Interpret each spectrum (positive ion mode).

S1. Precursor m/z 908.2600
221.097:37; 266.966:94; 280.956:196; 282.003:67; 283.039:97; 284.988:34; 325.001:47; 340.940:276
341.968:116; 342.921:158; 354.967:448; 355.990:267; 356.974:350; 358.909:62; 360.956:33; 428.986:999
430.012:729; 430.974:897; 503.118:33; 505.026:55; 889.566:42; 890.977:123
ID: Likely siloxane background ion. A better scan would help confirm this. Retention time: 24.2 min.

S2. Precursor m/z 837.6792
146.982:101 <C2H5NaO4P+>; 614.622:23; 632.633:24; 654.615:999; 778.607:459 <C44H86NNaO6P+>; 837.682:43 <C47H95N2NaO6P+ (precursor)>
ID: Likely the lipid SM 42:1;O2 (C47H95N2O6P, [M+Na]+). Retention time: 24.2 min.

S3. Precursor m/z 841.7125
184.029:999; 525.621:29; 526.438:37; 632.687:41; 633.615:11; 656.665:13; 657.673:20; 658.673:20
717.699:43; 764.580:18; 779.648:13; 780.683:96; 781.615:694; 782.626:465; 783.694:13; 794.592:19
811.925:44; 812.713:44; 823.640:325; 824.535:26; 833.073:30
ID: Tentative composition C49H98N2O6P+. A better scan would help confirm this. Retention time: 24.3 min.

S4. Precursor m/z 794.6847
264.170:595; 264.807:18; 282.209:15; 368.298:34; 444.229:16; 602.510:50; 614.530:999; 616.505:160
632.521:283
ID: The ion is C48H92NO7+. A better scan would help confirm this. Retention time: 24.4 min.

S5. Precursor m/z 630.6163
252.268:122 <C17H34N+>; 264.268:999 <C18H34N+>; 282.279:198 <C18H36NO+>; 612.607:17; 630.618:14 <C42H80NO2+ (precursor)>
ID: A weak lead: Cer 42:2;O2, C42H81NO3, [M+H-H2O]+. Retention time: 24.4 min.

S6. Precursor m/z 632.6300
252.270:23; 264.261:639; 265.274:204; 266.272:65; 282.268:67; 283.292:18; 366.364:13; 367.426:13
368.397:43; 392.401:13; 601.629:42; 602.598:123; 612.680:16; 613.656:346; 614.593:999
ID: Likely inorganic or metal-containing ion. A better scan would help confirm this. Retention time: 24.4 min.

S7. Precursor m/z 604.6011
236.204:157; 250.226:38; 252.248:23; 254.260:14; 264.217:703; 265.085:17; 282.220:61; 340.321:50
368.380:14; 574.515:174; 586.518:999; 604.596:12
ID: Tentative composition C40H78NO2+. A better scan would help confirm this. Some main peaks are unassigned, so the spectrum may be mixed. Retention time: 24.4 min.

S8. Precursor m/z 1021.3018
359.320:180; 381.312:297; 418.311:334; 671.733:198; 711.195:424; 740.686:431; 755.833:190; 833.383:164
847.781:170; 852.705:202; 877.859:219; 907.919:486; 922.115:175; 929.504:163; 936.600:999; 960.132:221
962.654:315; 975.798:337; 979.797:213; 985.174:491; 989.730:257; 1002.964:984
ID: Tentative composition C47H54N2NaO22+. Another ion of the same compound would help confirm this. Retention time: 24.5 min.

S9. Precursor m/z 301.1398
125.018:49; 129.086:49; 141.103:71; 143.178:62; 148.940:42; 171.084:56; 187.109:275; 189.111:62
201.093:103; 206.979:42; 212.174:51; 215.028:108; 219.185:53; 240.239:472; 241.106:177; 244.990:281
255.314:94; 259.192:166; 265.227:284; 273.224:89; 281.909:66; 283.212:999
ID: Tentative composition C16H22NaO4+. A better scan would help confirm this. Retention time: 24.6 min.

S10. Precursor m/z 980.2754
221.053:55; 248.969:46; 265.036:68; 266.956:74; 268.994:19; 281.019:719; 283.088:21; 285.016:28
295.156:41; 298.936:115 <C2H3O17+>; 325.032:77 <C15H10NaO7+>; 326.962:18; 340.988:321; 355.012:454 <C8H12NaO14+>; 359.040:70 <C17H11O9+>; 369.107:41
414.995:107 <C9H12NaO17+>; 429.021:999; 502.151:38; 503.054:729; 961.882:21; 963.042:66
ID: Likely formula C45H51NO22 ([M+Na]+, ion C45H51NNaO22+). A better scan would help confirm this. Retention time: 24.6 min.

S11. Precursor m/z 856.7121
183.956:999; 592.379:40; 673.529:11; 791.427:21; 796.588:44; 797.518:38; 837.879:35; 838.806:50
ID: Tentative composition C50H99NO7P+. A better scan would help confirm this. Retention time: 24.7 min.

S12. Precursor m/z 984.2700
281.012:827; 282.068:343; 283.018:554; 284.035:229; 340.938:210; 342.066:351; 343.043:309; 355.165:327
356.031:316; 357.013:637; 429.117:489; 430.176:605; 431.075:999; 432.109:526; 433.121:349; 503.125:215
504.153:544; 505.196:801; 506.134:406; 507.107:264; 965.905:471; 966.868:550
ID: Likely siloxane background ion. A better scan would help confirm this. Retention time: 24.7 min.

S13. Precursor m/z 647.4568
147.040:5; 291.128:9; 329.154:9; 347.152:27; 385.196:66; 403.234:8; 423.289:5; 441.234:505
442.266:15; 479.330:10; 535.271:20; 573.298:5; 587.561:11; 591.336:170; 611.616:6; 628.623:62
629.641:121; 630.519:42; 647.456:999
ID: The ion is C42H64O3P+. A better scan would help confirm this. Retention time: 24.7 min.

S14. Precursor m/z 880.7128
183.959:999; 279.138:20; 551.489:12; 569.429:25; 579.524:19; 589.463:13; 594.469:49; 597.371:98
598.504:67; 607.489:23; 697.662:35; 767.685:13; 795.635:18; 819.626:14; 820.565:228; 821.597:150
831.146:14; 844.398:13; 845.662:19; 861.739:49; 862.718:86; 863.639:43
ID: Tentative composition C52H99NO7P+. A better scan would help confirm this. Some main peaks are unassigned, so the spectrum may be mixed. Retention time: 24.8 min.

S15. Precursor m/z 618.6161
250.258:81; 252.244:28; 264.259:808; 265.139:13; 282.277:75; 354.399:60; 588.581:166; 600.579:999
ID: The ion is C41H80NO2+. A better scan would help confirm this. Retention time: 24.9 min.

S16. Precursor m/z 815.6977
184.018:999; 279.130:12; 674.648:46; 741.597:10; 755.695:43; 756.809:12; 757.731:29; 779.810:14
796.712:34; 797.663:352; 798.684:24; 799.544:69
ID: The ion is C47H96N2O6P+. A better scan would help confirm this. Retention time: 24.9 min.

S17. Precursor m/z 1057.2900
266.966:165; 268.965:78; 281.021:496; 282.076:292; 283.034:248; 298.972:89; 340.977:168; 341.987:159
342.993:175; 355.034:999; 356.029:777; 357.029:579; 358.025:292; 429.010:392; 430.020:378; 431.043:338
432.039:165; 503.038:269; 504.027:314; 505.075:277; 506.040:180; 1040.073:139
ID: Likely siloxane background ion. A better scan would help confirm this. Retention time: 25.0 min.

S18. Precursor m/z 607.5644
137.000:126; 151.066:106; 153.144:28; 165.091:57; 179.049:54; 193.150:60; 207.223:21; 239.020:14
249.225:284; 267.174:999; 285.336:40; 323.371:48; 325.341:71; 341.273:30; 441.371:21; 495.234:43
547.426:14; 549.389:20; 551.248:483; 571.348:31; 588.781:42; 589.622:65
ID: Tentative composition C39H75O4+. A better scan would help confirm this. Retention time: 25.0 min.

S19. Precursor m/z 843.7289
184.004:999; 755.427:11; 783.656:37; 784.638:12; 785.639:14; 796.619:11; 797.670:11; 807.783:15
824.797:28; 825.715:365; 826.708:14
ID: Tentative composition C49H100N2O6P+. A better scan would help confirm this. Retention time: 25.1 min.

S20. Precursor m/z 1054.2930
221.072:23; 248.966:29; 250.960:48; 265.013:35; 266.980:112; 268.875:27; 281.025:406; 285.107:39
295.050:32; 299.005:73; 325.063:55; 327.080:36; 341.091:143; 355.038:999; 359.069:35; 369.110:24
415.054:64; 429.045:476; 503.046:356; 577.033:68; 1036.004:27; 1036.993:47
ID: Likely siloxane background ion. A better scan would help confirm this. Retention time: 25.1 min.

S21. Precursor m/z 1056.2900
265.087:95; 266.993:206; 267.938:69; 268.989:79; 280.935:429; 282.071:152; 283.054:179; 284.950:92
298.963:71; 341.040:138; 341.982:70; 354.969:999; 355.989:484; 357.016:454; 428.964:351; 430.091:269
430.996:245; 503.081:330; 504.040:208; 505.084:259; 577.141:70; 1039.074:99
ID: Likely siloxane background ion. A better scan would help confirm this. Retention time: 25.1 min.

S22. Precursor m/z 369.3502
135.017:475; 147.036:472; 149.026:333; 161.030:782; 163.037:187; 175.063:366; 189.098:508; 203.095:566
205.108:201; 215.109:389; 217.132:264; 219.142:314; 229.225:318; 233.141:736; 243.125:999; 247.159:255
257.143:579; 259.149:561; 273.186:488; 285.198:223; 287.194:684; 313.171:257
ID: The ion is C27H45+. A better scan would help confirm this. Some main peaks are unassigned, so the spectrum may be mixed. Retention time: 25.2 min.

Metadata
Source: Homo sapiens
Instrument: LTQ Velos ETD
Run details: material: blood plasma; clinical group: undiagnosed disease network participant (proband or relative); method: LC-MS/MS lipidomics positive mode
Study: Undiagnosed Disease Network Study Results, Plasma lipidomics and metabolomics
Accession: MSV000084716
